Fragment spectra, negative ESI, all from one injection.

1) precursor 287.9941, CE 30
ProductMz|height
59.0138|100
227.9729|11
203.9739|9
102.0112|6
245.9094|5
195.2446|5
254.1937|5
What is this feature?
Neutral losses: C2H4O2 to 227.9729. Candidate ion formulas, none certain: C8H8N3O5P2- (73% of fragment height). Eluted at 2.8 min.

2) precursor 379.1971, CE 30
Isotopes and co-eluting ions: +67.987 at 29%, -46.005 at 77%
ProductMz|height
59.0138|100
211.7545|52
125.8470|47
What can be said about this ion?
Best ion formula, uncertain: C17H31O9-. Eluted at 2.8 min.
Peak assignments: m/z 59.0138 C2H3O2-

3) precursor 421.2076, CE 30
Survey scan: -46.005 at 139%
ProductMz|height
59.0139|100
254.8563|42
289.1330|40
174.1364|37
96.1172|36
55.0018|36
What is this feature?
Best ion formula, uncertain: C19H33O10-. A better scan would help confirm this. Some main peaks are unassigned, so the spectrum may be mixed. Eluted at 2.8 min.

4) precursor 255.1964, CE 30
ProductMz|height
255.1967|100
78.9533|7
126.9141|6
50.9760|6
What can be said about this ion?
Best ion formula, uncertain: C15H27O3-. A better scan would help confirm this. The spectrum may be mixed. Eluted at 2.8 min.

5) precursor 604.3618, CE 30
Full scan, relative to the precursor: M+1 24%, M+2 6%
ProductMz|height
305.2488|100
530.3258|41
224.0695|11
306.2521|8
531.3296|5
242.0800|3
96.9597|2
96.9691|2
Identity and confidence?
Ion C30H55NO9P-, likely [M+CH3COO]- of C28H52NO7P; structure open. Eluted at 2.8 min.
Peak assignments: m/z 224.0695 C7H15NO5P- | m/z 305.2488 C20H33O2- | m/z 530.3258 C27H49NO7P-

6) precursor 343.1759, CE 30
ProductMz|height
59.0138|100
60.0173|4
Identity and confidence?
Composition C17H27O7-; not identified further. A better scan would help confirm this. The spectrum may be mixed. Eluted at 2.8 min.
Peak assignments: m/z 59.0138 C2H3O2-

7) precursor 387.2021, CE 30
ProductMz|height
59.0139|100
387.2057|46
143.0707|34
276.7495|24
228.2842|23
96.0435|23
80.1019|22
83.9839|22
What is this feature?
Composition C19H31O8-; not identified further. A better scan would help confirm this. The spectrum may be mixed. Eluted at 2.8 min.
Peak assignments: m/z 59.0139 C2H3O2- | m/z 143.0707 C7H11O3- | m/z 387.2057 C19H31O8- precursor

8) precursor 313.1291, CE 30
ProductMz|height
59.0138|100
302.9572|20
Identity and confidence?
Best ion formula, uncertain: C15H21O7-. A better scan would help confirm this. The spectrum may be mixed. Eluted at 2.8 min.
Peak assignments: m/z 59.0138 C2H3O2-

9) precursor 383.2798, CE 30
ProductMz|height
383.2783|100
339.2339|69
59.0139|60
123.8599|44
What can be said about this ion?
Best ion formula, uncertain: C22H39O5-. A better scan would help confirm this. The spectrum may be mixed. Eluted at 2.8 min.

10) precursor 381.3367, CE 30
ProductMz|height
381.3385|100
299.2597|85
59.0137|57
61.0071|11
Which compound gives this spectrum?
Best ion formula, uncertain: C24H45O3-. The spectrum may be mixed. Eluted at 2.8 min.
Peak assignments: m/z 59.0137 C2H3O2- | m/z 299.2597 C18H35O3- | m/z 381.3385 C24H45O3- precursor

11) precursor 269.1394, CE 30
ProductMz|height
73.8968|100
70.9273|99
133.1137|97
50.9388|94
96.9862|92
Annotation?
Best ion formula, uncertain: C14H21O5-. A better scan would help confirm this. The spectrum may be mixed. Eluted at 2.8 min.

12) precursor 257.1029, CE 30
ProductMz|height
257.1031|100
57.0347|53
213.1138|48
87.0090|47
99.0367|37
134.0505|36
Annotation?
Best ion formula, uncertain: C12H17O6-. The spectrum may be mixed. Eluted at 2.8 min.
Peak assignments: m/z 57.0347 C3H5O- | m/z 87.0090 C3H3O3- | m/z 213.1138 C11H17O4- | m/z 257.1031 C12H17O6- precursor

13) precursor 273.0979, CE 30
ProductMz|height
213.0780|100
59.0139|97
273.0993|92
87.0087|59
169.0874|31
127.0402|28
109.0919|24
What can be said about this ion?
Composition C12H17O7-; not identified further. The spectrum may be mixed. Eluted at 2.8 min.
Peak assignments: m/z 59.0139 C2H3O2- | m/z 87.0087 C3H3O3- | m/z 127.0402 C6H7O3- | m/z 169.0874 C9H13O3- | m/z 273.0993 C12H17O7- precursor

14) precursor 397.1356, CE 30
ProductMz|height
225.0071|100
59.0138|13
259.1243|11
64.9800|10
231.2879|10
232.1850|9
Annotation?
Candidate ion formulas, none certain: C19H26ClN2O3S- (77% of fragment height). The spectrum may be mixed. Eluted at 2.8 min.

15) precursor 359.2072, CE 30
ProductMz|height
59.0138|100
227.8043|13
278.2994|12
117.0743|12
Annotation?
Best ion formula, uncertain: C18H31O7-. The spectrum may be mixed. Eluted at 2.8 min.
Peak assignments: m/z 59.0138 C2H3O2-

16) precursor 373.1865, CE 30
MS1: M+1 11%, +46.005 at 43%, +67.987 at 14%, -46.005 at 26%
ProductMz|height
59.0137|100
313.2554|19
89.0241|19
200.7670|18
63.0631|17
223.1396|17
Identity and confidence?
Best ion formula, uncertain: C18H29O8-. Eluted at 2.8 min.
Peak assignments: m/z 59.0137 C2H3O2- | m/z 89.0241 C3H5O3-

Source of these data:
Species: Caenorhabditis elegans
Mass spectrometer: Thermo Orbitrap ID-X Tribrid
Study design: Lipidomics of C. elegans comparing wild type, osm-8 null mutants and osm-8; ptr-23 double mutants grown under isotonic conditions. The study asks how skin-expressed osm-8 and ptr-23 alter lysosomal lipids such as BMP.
Method: negative mode lipidomics, C18
Material: whole worms (day 1 adults)
Time: day 1 adult
Genotype: wild type
Medium: NGM plates with OP50, 51 mM NaCl
Data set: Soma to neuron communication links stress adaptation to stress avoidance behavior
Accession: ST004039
